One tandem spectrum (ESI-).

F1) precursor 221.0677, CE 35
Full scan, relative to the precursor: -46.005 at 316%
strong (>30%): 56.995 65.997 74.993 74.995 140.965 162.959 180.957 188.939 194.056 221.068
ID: Precursor loses HCN to 194.056. tR 1475 s.

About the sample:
MS platform: Q Exactive
Study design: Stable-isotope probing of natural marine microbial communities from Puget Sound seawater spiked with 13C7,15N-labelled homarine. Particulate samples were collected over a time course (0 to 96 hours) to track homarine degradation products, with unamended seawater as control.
Run type: pooled QC
Method: HILIC negative mode DDA
Run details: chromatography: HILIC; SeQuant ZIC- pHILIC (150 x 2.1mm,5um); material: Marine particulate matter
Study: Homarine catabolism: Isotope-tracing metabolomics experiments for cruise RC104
